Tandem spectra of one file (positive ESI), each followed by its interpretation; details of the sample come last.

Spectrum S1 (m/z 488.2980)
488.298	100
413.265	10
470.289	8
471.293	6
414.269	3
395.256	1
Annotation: [M+Na]+ of C26H43NO6; probably glycocholic acid, CC(CCC(=O)NCC(=O)O)C1CCC2C3C(O)CC4CC(O)CCC4(C)C3CC(O)C12C or a near isomer. Likely class: Steroids and steroid derivatives. Observed at 10.0 min.
Ranked candidates for C26H43NO6 [M+Na]+: glycocholic acid, CC(CCC(=O)NCC(=O)O)C1CCC2C3C(O)CC4CC(O)CCC4(C)C3CC(O)C12C, p=39%; CC(CCC(=O)NCC(=O)O)C1CCC2C3CC(O)C4CC(O)CCC4(C)C3CC(O)C12C, p=11%; CC(CCC(=O)NCC(=O)O)C1CCC2C3(O)CCC4CC(O)CCC4(C)C3CC(O)C12C, p=5%; none of these, p=45%
Peak assignments: 488.298 = C26H43NNaO6+ (precursor); 470.289 = C26H41NNaO5+ loss of H2O; 413.265 = C24H38NaO4+ loss of C2H5NO2

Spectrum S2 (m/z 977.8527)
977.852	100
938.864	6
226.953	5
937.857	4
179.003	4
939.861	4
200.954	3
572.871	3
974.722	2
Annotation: Reads as siloxane background ion. A better scan would help confirm this. Observed at 13.4 min.

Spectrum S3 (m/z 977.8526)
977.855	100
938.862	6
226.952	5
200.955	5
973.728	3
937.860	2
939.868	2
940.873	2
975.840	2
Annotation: Reads as siloxane background ion. A better scan would help confirm this. Observed at 13.9 min.

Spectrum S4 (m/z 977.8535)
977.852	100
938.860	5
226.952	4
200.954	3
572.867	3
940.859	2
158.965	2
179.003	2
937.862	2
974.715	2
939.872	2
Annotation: Reads as siloxane background ion. A better scan would help confirm this. Observed at 14.0 min.

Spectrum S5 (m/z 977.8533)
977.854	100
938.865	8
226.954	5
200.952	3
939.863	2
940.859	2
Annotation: Reads as siloxane background ion. A better scan would help confirm this. Observed at 14.1 min.

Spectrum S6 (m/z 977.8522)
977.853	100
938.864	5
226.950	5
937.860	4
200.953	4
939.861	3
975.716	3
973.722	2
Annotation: Reads as siloxane background ion. A better scan would help confirm this. Observed at 14.2 min.

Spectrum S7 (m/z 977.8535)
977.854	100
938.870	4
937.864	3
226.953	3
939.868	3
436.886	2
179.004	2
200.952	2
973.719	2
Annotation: Reads as siloxane background ion. A better scan would help confirm this. Observed at 14.3 min.

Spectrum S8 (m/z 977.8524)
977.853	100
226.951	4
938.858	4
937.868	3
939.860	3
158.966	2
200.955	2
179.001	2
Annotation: Reads as siloxane background ion. A better scan would help confirm this. Observed at 14.4 min.

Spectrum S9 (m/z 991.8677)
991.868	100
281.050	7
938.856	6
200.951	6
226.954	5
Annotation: Reads as siloxane background ion. A better scan would help confirm this. Observed at 14.4 min.

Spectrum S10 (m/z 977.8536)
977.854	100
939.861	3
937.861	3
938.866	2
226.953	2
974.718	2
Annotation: Reads as siloxane background ion. A better scan would help confirm this. Observed at 15.0 min.

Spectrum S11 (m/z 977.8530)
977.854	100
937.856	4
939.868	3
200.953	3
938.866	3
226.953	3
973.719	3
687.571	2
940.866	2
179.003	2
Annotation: Reads as siloxane background ion. A better scan would help confirm this. Observed at 15.1 min.

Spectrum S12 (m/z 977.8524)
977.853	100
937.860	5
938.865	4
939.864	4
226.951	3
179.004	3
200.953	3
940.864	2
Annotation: Reads as siloxane background ion. A better scan would help confirm this. Observed at 15.2 min.

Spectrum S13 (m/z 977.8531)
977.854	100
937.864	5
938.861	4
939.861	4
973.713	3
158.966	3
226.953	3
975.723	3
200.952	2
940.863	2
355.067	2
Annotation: Reads as siloxane background ion. A better scan would help confirm this. Observed at 15.3 min.

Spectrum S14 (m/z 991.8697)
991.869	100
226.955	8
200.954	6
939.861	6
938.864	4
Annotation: Reads as siloxane background ion. A better scan would help confirm this. Observed at 15.3 min.

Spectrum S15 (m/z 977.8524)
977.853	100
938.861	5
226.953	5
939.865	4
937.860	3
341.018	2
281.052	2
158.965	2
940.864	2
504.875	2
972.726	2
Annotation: Reads as siloxane background ion. A better scan would help confirm this. Observed at 15.4 min.

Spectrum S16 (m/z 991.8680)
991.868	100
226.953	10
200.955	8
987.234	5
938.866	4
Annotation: Reads as siloxane background ion. A better scan would help confirm this. Observed at 15.4 min.

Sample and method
Organism: Streptomyces
Instrument: Bruker maXis ESI Quadrupole TOF
Extract: methanol, solid phase extraction
Material: agar culture extract
Medium: YPM agar
